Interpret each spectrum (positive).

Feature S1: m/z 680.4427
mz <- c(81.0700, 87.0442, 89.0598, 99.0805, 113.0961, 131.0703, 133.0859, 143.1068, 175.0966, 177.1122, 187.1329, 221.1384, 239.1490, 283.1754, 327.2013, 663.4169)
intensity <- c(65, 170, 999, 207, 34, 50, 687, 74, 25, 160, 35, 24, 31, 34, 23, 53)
ann <- c("C6H9+", "C4H7O2+", "C4H9O2+", "C6H11O+", NA, "C6H11O3+", "C6H13O3+", "C8H15O2+", NA, "C8H17O4+", NA, NA, NA, NA, NA, "C30H63O15+")
ID: Ion C30H66NO15+, likely [M+NH4]+ of C30H62O15; structure open. Confidence 0.85. Elutes at 5.7 min.
Structure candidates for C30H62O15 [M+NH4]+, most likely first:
  CCOCCOCCOCCOCCOCCOCCOCCOCCOCCOCCOCCOCCOCCOCCO: 0.43
  OCCOCCOCCOCCOCCOCCOCCCCOCCOCCOCCOCCOCCOCCOCCO: 0.17
  none of these: 0.40

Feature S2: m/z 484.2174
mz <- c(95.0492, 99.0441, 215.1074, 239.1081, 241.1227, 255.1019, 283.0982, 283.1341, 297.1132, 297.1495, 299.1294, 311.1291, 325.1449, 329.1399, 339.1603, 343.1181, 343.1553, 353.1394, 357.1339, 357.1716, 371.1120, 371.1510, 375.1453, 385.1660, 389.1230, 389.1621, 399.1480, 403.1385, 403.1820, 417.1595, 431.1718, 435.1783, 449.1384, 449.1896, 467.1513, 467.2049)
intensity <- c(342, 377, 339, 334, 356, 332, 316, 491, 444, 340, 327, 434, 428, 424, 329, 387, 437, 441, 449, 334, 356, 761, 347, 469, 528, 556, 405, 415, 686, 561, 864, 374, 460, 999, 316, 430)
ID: Ion C23H34NO10+, likely [M+NH4]+ of C23H30O10; structure open. Elutes at 5.7 min.

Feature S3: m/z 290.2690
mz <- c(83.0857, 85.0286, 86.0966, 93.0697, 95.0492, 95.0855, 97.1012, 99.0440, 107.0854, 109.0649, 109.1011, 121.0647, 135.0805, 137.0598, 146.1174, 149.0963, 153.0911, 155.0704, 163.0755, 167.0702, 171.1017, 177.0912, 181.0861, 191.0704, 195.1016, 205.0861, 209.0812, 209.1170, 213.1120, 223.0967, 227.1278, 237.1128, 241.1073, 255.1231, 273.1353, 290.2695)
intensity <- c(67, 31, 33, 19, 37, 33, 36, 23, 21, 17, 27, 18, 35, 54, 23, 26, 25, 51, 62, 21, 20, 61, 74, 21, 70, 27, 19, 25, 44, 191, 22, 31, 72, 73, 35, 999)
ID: Fragments with one fitting formula: 146.1174 C7H16NO2+, 86.0966 C5H12N+, 85.0286 C4H5O2+, 83.0857 C6H11+. Possible markers: 86.0966 (leucine or isoleucine immonium). Formula: undetermined. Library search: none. Elutes at 5.8 min.

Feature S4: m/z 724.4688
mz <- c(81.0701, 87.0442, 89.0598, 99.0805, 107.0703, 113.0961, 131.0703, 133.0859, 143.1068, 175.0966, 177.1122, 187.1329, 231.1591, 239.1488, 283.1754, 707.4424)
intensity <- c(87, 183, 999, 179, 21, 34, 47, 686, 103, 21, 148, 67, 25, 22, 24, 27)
ann <- c("C6H9+", "C4H7O2+", "C4H9O2+", "C6H11O+", NA, NA, "C6H11O3+", "C6H13O3+", "C8H15O2+", NA, "C8H17O4+", "C10H19O3+", NA, NA, NA, NA)
ID: Tentative composition C32H70NO16+. Confidence 0.59. Elutes at 5.8 min.
Structure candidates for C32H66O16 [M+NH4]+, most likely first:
  OCCOCCOCCOCCOCCOCCOCCOCCCCOCCOCCOCCOCCOCCOCCOCCO (in silico): 0.11
  CCOCCOCCOCCOCCOCCOCCOCCOCCOCCOCCOCCOCCOCCOCCOCCO: 0.04
  none of these: 0.85

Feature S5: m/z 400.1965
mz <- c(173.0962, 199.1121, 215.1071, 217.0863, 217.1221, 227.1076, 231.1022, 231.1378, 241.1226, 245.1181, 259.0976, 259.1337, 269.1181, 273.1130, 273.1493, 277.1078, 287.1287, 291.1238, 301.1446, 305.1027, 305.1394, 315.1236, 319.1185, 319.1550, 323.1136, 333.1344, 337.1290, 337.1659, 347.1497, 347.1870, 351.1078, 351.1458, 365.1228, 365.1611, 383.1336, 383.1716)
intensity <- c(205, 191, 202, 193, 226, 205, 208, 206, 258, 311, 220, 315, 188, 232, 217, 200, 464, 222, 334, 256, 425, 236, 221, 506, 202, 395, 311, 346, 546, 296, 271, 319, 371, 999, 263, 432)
ann <- c("C12H13O+", "C14H15O+", "C14H15O2+", "C13H13O3+", "C14H17O2+", NA, NA, "C15H19O2+", "C16H17O2+", NA, NA, "C16H19O3+", "C17H17O3+", "C16H17O4+", "C17H21O3+", NA, "C17H19O4+", "C16H19O5+", "C18H21O4+", "C16H17O6+", "C17H21O5+", "C18H19O5+", "C17H19O6+", "C18H23O5+", "C16H19O7+", "C18H21O6+", "C17H21O7+", NA, "C19H23O6+", NA, NA, NA, NA, NA, NA, NA)
ID: Ion C19H30NO8+, likely [M+NH4]+ of C19H26O8; structure open. Confidence 0.94. Elutes at 5.8 min.

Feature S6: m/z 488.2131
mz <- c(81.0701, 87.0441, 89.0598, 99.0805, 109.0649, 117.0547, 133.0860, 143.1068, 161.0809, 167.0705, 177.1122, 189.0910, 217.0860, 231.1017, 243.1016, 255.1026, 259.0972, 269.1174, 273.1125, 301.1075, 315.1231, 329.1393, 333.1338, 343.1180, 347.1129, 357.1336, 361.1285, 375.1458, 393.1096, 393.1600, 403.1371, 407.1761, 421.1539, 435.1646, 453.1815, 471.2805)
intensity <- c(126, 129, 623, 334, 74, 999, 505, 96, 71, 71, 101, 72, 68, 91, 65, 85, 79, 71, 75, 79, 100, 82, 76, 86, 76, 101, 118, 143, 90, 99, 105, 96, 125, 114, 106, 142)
ann <- c("C6H9+", "C4H7O2+", "C4H9O2+", "C6H11O+", "C7H9O+", "C5H9O3+", "C6H13O3+", "C8H15O2+", "C7H13O4+", "C9H11O3+", "C8H17O4+", "C12H13O2+", "C13H13O3+", "C14H15O3+", "C15H15O3+", "C16H15O3+", "C15H15O4+", NA, NA, NA, NA, "C19H21O5+", NA, "C19H19O6+", NA, "C20H21O6+", "C19H21O7+", NA, NA, NA, NA, NA, NA, "C22H27O9+", NA, NA)
ID: Ion C22H34NO11+, likely [M+NH4]+ of C22H30O11; structure open. This scan alone may not settle the call. Confidence 0.88. Elutes at 5.8 min.

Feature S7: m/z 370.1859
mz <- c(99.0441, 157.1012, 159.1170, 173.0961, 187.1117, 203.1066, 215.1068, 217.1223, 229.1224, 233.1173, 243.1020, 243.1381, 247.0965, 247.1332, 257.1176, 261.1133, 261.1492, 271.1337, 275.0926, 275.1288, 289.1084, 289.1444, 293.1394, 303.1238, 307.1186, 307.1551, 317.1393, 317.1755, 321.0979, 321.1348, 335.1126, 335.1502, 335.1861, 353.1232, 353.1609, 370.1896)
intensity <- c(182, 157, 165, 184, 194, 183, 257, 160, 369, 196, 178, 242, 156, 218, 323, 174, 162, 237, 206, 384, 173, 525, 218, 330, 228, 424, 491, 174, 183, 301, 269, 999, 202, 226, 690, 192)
ann <- c("C5H7O2+", "C12H13+", "C12H15+", "C12H13O+", "C13H15O+", "C13H15O2+", NA, "C14H17O2+", "C15H17O2+", "C14H17O3+", "C15H15O3+", "C16H19O2+", NA, "C15H19O3+", "C16H17O3+", NA, "C16H21O3+", "C17H19O3+", NA, "C16H19O4+", NA, "C17H21O4+", "C16H21O5+", "C17H19O5+", "C16H19O6+", "C17H23O5+", "C18H21O5+", NA, NA, NA, NA, NA, NA, NA, NA, "precursor")
ID: Ion C18H28NO7+, likely [M+NH4]+ of C18H24O7; structure open. Confidence 0.96. Elutes at 5.9 min.

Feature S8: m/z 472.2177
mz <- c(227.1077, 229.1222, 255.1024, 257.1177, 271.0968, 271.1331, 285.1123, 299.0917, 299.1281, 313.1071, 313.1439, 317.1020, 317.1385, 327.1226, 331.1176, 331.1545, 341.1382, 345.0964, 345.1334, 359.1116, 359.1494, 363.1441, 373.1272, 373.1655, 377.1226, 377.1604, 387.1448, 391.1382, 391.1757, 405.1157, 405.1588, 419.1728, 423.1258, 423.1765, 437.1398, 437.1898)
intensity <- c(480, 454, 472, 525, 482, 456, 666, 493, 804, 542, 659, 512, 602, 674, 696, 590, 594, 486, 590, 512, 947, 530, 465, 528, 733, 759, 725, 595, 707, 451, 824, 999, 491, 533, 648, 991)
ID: Ion C22H34NO10+, likely [M+NH4]+ of C22H30O10; structure open. Elutes at 6.0 min.

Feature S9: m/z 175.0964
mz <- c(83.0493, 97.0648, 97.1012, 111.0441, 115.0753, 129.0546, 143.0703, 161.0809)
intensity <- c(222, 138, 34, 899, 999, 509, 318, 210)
ann <- c("C5H7O+", "C6H9O+", NA, "C6H7O2+", "C6H11O2+", "C6H9O3+", "C7H11O3+", "C7H13O4+")
ID: [M+H]+ of C8H14O4, probably Dimethyl adipate, COC(=O)CCCCC(=O)OC. Likely class: Fatty Acyls. Confidence 0.75. Elutes at 6.1 min.
Structure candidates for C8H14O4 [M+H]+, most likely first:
  Dimethyl adipate, COC(=O)CCCCC(=O)OC: 0.75
  none of these: 0.25

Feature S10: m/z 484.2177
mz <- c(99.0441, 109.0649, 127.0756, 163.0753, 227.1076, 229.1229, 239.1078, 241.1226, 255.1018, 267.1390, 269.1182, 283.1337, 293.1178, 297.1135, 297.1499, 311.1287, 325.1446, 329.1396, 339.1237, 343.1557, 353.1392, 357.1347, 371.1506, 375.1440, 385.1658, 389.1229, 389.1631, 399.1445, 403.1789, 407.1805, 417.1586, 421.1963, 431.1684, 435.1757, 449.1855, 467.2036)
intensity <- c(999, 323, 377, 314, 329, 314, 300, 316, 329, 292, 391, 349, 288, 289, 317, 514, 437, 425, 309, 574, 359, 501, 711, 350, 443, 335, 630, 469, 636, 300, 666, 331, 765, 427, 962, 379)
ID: Ion C23H34NO10+, likely [M+NH4]+ of C23H30O10; structure open. Elutes at 6.1 min.

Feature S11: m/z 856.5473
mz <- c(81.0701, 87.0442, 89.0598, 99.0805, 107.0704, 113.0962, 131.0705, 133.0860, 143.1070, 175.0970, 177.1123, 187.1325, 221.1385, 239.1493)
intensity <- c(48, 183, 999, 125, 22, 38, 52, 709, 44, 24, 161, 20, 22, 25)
ann <- c("C6H9+", "C4H7O2+", "C4H9O2+", "C6H11O+", NA, NA, "C6H11O3+", "C6H13O3+", "C8H15O2+", NA, "C8H17O4+", NA, NA, NA)
ID: Tentative composition C38H82NO19+. Confidence 0.66. Elutes at 6.1 min.
Structure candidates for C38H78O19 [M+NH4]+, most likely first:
  CCC(CO)(COCCOCCOCCOCCOCCOCCOCCOCCO)COCCOCCOCCOCCOCCOCCOCCOCCO (in silico): 0.08
  OCCOCCOCCOCCOCCOCCOCCOCCOCCCCOCCOCCOCCOCCOCCOCCOCCOCCOCCO: 0.04
  none of these: 0.88

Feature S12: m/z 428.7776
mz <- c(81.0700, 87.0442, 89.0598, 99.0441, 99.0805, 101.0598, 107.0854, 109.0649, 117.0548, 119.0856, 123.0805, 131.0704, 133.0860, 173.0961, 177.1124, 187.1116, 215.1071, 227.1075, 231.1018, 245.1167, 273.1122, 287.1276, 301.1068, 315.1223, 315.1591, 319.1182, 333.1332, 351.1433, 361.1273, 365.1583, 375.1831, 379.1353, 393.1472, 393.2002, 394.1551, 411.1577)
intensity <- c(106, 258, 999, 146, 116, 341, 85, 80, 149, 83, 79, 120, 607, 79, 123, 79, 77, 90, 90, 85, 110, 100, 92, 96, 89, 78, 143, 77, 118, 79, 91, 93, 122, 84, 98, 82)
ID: Fragments with one fitting formula: 133.0860 C6H13O3+, 131.0704 C6H11O3+, 123.0805 C8H11O+, 119.0856 C9H11+, 117.0548 C5H9O3+, 109.0649 C7H9O+, 107.0854 C8H11+, 101.0598 C5H9O2+, 99.0805 C6H11O+, 99.0441 C5H7O2+, 89.0598 C4H9O2+, 87.0442 C4H7O2+, 81.0700 C6H9+. Possible markers: 133.0860 (polyethylene glycol unit), 89.0598 (polyethylene glycol unit). Formula: undetermined. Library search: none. Elutes at 6.1 min.

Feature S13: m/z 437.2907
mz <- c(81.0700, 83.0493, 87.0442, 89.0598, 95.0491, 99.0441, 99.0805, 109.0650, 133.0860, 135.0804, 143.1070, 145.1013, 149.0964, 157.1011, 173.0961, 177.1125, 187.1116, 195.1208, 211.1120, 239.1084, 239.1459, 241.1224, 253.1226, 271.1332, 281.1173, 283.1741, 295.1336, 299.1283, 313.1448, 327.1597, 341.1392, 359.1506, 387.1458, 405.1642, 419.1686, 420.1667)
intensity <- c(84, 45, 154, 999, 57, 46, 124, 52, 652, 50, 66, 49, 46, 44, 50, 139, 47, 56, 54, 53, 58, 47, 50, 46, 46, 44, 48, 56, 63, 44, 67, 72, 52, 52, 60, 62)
ann <- c("C6H9+", "C5H7O+", "C4H7O2+", NA, "C6H7O+", "C5H7O2+", "C6H11O+", "C7H9O+", NA, "C9H11O+", "C8H15O2+", "C11H13+", "C10H13O+", "C12H13+", "C12H13O+", NA, "C13H15O+", NA, "C15H15O+", NA, NA, NA, NA, NA, NA, NA, NA, NA, NA, NA, NA, NA, NA, NA, NA, NA)
ID: Tentative composition C25H41O6+. Confidence 0.66. Elutes at 6.2 min.

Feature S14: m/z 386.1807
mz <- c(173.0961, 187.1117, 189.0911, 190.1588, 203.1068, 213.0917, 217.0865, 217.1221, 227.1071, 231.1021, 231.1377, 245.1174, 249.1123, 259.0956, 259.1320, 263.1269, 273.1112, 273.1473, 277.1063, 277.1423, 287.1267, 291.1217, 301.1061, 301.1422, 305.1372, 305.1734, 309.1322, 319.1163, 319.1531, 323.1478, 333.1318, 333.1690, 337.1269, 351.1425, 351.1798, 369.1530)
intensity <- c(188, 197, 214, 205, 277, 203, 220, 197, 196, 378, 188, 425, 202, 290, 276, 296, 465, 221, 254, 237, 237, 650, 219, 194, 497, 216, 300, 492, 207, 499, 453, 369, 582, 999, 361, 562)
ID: The ion is C18H28NO8+. Elutes at 6.2 min.

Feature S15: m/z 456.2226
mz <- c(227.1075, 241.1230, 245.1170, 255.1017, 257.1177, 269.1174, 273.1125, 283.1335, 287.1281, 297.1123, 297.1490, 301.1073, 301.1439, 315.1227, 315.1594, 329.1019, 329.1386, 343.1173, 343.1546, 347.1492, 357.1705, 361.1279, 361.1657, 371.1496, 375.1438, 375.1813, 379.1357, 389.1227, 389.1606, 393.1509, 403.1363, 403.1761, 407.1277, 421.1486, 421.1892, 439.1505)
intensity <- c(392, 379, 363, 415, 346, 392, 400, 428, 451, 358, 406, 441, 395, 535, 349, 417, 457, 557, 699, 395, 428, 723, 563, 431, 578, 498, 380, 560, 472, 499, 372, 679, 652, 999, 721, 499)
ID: Ion C22H34NO9+, likely [M+NH4]+ of C22H30O9; structure open. Elutes at 6.2 min.

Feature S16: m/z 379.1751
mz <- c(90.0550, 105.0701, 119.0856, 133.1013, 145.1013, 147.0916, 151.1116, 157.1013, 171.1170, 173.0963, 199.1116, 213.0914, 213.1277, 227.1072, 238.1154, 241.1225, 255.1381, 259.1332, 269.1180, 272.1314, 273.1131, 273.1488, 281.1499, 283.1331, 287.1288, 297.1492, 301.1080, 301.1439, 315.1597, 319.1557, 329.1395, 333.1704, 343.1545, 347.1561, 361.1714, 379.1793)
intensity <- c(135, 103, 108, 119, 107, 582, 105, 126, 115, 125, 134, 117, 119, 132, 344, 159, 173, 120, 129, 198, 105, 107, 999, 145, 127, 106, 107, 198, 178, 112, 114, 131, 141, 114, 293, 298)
ann <- c(NA, "C8H9+", "C9H11+", "C10H13+", "C11H13+", NA, "C10H15O+", "C12H13+", "C13H15+", "C12H13O+", "C14H15O+", "C14H13O2+", "C15H17O+", "C15H15O2+", NA, "C16H17O2+", "C17H19O2+", "C16H19O3+", "C17H17O3+", NA, "C16H17O4+", "C17H21O3+", NA, "C18H19O3+", "C17H19O4+", "C19H21O3+", "C17H17O5+", "C18H21O4+", "C19H23O4+", NA, "C19H21O5+", "C19H25O5+", "C20H23O5+", NA, NA, "precursor")
ID: Tentative composition C20H27O7+. Confidence 0.84. Elutes at 6.2 min.

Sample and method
Source given for the study: environmental samples
Instrument: Q Exactive
Study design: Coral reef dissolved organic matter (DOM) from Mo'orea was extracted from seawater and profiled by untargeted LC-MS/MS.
Setting: coral reef, Mo'orea
Material: seawater DOM (PPL extract)
Method: Q Exactive LC-MS/MS, PPL extract
Dataset: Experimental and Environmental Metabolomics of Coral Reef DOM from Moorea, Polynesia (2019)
